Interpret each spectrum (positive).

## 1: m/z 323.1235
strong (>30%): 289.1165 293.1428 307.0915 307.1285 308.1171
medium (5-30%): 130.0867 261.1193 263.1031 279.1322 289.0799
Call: Ion formula probably C15H19N2O6+. This scan alone may not settle the call. tR 72 s.

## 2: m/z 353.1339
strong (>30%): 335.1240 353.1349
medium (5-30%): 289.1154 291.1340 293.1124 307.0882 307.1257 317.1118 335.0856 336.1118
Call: Ion formula probably C16H21N2O7+. Estimated probability 0.75. tR 77 s.
Fragment ions: 353.1349 C16H21N2O7+ (precursor); 335.1240 C16H19N2O6+ (loss of H2O); 291.1340 C15H19N2O4+ (loss of CH2O3); 289.1154 C12H19NO7+•

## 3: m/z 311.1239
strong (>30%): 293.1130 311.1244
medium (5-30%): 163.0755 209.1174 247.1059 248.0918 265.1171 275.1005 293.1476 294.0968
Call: Likely formula C14H18N2O6 ([M+H]+, ion C14H19N2O6+). Estimated probability 0.70. tR 79 s.
Fragment ions: 311.1244 C14H19N2O6+ (precursor); 294.0968 C14H16NO6+ (loss of NH3); 293.1130 C14H17N2O5+ (loss of H2O); 248.0918 C13H14NO4+ (loss of CH5NO2); 209.1174 C12H17O3+; 163.0755 C10H11O2+

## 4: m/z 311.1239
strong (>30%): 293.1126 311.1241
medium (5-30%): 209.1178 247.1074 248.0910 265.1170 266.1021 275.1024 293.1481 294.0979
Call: Ion formula probably C14H19N2O6+. Estimated probability 0.90. tR 74 s.
Fragment ions: 311.1241 C14H19N2O6+ (precursor); 294.0979 C14H16NO6+ (loss of NH3); 275.1024 C14H15N2O4+ (loss of 2 H2O); 266.1021 C13H16NO5+ (loss of CH3NO); 247.1074 C13H15N2O3+ (loss of CH2O2 + H2O); 209.1178 C12H17O3+

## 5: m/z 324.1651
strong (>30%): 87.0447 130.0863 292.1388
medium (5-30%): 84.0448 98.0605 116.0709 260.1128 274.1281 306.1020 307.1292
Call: Ion formula probably C13H26NO8+. Estimated probability 0.69. tR 80 s.
Fragment ions: 292.1388 C12H22NO7+ (loss of CH4O); 260.1128 C11H18NO6+ (loss of C2H8O2); 130.0863 C6H12NO2+; 116.0709 C5H10NO2+; 98.0605 C5H8NO+; 87.0447 C4H7O2+; 84.0448 C4H6NO+

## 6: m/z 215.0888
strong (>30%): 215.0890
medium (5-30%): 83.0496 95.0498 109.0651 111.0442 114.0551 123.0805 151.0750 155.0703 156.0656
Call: Likely formula C8H16O5 ([M+Na]+, ion C8H16NaO5+). This scan alone may not settle the call. Estimated probability 0.81. tR 78 s.
Fragment ions: 215.0890 C8H16NaO5+ (precursor); 155.0703 C8H11O3+ (loss of H5NaO2); 123.0805 C8H11O+ (loss of H5NaO4); 111.0442 C6H7O2+; 109.0651 C7H9O+; 95.0498 C6H7O+; 83.0496 C5H7O+

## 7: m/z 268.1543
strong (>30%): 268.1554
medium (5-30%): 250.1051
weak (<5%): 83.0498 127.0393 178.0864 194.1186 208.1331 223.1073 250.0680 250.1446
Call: Likely formula C14H21NO4 ([M+H]+, ion C14H22NO4+). Estimated probability 0.85. tR 73 s.
Fragment ions: 268.1554 C14H22NO4+ (precursor); 250.1446 C14H20NO3+ (loss of H2O); 208.1331 C12H18NO2+ (loss of C2H4O2); 194.1186 C11H16NO2+ (loss of C3H6O2); 178.0864 C10H12NO2+ (loss of C4H10O2); 127.0393 C6H7O3+; 83.0498 C5H7O+
Possible structures for C14H21NO4 [M+H]+ (probability): 3,5-diethoxycarbonyl-1,4-dihydrocollidine, CCOC(=O)C1=C(C)NC(C)=C(C(=O)OCC)C1C (46%); CC(C)(C)C1=CC2(O)OCCN(CCO)C2=CC1=O (3%); none of these (51%)

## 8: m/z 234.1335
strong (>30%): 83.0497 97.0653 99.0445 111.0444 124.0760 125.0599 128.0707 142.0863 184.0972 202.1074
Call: [M+H]+ of C10H19NO5; a weak lead is N-(4-hydroxy-2,5-dimethoxy-6-methyloxan-3-yl)acetamide, COC1OC(C)C(OC)C(O)C1NC(C)=O or something close to it. Likely class: Organooxygen compounds. Estimated probability 0.51. tR 77 s.
Fragment ions: 202.1074 C9H16NO4+ (loss of CH4O); 184.0972 C9H14NO3+ (loss of CH6O2); 142.0863 C7H12NO2+ (loss of C3H8O3); 128.0707 C6H10NO2+; 125.0599 C7H9O2+; 124.0760 C7H10NO+; 111.0444 C6H7O2+; 99.0445 C5H7O2+; 97.0653 C6H9O+; 83.0497 C5H7O+

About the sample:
Source given for the study: environmental samples
Mass spectrometer: Q Exactive
Preparation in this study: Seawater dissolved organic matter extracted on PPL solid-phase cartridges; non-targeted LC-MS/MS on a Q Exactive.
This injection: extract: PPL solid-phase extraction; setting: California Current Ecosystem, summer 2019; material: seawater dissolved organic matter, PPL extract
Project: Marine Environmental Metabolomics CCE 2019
